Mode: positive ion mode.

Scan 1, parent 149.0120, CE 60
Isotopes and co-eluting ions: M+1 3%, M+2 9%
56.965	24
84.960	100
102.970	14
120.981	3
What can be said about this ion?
Reads as calcium adduct ion (CaC3H9O4+). Estimated probability 0.96. RT = 7.1 min

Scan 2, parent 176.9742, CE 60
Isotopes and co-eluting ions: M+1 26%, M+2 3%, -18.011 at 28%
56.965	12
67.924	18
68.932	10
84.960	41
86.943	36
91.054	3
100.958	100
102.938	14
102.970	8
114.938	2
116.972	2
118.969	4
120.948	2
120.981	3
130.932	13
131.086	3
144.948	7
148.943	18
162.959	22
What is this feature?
Likely inorganic or metal-containing ion. Estimated probability 0.80. RT = 7.1 min

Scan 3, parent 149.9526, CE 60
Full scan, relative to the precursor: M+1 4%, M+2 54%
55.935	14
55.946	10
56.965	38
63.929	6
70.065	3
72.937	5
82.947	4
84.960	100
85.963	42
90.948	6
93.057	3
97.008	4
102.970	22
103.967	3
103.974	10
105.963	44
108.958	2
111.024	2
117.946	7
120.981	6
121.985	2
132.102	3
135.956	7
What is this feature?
Likely inorganic or metal-containing ion. Estimated probability 0.80. RT = 7.1 min

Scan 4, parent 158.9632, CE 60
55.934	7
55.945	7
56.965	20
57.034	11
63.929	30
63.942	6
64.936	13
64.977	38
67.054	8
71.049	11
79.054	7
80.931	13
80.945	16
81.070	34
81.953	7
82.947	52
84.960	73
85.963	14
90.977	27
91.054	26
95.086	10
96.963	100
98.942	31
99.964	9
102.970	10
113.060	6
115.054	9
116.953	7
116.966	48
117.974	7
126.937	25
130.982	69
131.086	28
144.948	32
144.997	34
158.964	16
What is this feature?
Likely inorganic or metal-containing ion. Estimated probability 0.80. The spectrum may be mixed. RT = 7.1 min

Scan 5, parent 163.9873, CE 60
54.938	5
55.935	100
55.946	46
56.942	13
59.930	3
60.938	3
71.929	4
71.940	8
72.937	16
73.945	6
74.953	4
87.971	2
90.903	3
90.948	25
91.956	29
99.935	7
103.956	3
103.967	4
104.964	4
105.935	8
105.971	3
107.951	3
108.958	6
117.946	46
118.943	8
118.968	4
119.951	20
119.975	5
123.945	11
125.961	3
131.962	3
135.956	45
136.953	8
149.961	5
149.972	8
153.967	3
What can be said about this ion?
Mass differences fit C2H4 to 135.956, C2H6O to 117.946. The spectrum may be mixed. RT = 7.1 min

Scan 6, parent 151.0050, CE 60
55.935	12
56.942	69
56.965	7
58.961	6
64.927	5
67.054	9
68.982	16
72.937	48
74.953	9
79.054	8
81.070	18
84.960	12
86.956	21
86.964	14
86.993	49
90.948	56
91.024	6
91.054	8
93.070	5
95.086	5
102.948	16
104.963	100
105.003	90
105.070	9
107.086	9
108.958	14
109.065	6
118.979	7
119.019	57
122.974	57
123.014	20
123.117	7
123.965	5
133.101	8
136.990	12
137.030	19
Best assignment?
Likely inorganic or metal-containing ion. Estimated probability 0.80. The spectrum may be mixed. RT = 7.1 min

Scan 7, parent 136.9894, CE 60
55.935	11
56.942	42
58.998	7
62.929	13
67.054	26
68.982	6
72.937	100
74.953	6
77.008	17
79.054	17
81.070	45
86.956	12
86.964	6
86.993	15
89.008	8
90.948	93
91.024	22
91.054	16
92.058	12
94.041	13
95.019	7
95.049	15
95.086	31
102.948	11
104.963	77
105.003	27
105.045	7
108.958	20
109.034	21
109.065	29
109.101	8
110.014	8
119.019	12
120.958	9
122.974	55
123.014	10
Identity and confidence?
Likely inorganic or metal-containing ion. Estimated probability 0.80. The spectrum may be mixed. RT = 7.1 min

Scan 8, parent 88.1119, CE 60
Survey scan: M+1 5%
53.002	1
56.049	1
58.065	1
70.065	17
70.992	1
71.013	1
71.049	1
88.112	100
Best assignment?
Composition C5H14N+; not identified further. RT = 7.1 min

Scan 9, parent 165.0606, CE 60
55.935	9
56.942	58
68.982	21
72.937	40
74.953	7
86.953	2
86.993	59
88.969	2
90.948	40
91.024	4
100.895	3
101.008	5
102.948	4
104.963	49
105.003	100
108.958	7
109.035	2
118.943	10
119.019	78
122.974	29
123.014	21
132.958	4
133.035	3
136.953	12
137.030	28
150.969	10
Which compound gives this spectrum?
Reads as magnesium adduct ion (MgC4H13O5+). Estimated probability 0.82. The spectrum may be mixed. RT = 7.1 min

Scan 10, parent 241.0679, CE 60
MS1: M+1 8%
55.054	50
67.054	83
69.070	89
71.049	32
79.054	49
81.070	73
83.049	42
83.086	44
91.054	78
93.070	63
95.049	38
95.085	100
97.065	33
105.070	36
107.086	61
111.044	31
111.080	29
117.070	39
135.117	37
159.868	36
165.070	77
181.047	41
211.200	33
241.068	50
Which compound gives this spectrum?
[M+Na]+ of C9H14O6; best candidate, uncertain: triacetin, CC(=O)OCC(COC(C)=O)OC(C)=O. A better scan would help confirm this. Estimated probability 0.67. RT = 7.1 min.
Ranked candidates for C9H14O6 [M+Na]+: triacetin, CC(=O)OCC(COC(C)=O)OC(C)=O (67%); other (33%)
Assigned peaks: 55.054 C4H7+; 67.054 C5H7+; 69.070 C5H9+; 71.049 C4H7O+; 79.054 C6H7+; 81.070 C6H9+; 83.049 C5H7O+; 83.086 C6H11+; 91.054 C7H7+; 93.070 C7H9+; 95.049 C6H7O+; 95.085 C7H11+; 97.065 C6H9O+; 105.070 C8H9+; 111.044 C6H7O2+; 111.080 C7H11O+; 181.047 C7H10NaO4+ (loss of C2H4O2); 241.068 precursor

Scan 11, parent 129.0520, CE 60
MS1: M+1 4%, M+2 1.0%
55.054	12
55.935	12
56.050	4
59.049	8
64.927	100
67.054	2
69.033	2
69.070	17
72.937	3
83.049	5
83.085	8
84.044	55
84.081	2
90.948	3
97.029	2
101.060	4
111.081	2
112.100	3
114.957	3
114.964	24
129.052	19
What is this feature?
Best ion formula, uncertain: C4H10NaO3+. Some main peaks are unassigned, so the spectrum may be mixed. RT = 7.2 min

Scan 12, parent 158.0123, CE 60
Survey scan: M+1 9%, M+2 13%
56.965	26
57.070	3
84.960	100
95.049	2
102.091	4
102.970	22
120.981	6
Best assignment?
Likely inorganic or metal-containing ion. Estimated probability 0.80. RT = 7.2 min

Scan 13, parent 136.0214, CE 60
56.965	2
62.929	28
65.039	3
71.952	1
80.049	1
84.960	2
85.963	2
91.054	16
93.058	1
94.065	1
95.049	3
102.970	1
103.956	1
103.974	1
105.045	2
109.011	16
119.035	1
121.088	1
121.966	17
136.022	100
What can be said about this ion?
Best ion formula, uncertain: C7H6NS+. The spectrum may be mixed. RT = 7.2 min

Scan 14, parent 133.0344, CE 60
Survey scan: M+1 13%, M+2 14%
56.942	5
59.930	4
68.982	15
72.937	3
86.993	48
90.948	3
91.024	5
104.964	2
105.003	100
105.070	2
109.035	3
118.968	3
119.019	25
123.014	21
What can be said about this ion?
Reads as magnesium adduct ion (MgC3H9O4+). Estimated probability 0.97. RT = 7.2 min

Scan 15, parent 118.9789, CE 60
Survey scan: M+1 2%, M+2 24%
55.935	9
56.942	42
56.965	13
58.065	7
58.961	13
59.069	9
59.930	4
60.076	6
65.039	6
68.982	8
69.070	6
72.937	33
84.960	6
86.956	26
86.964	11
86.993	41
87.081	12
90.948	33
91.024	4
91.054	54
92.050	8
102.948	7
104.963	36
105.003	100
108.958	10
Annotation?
Mass differences fit C2H4 to 90.948, C2H6O to 72.937. RT = 7.2 min

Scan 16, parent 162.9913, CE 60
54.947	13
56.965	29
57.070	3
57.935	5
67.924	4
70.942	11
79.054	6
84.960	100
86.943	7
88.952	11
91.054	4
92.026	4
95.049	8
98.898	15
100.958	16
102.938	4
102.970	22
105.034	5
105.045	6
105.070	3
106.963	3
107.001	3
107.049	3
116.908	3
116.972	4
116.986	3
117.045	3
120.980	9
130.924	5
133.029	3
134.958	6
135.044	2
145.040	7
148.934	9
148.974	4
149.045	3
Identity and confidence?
Likely inorganic or metal-containing ion. Estimated probability 0.80. The spectrum may be mixed. RT = 7.2 min

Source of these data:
MS platform: Thermo Q Exactive Orbitrap
Run details: method: positive mode, data-dependent top5 MS2; material: cytokinin standard mix; run type: standard; chromatography: Reversed phase; ACQUITY UPLC BEH C18 (100 x 2.1mm,1.7um)
Project: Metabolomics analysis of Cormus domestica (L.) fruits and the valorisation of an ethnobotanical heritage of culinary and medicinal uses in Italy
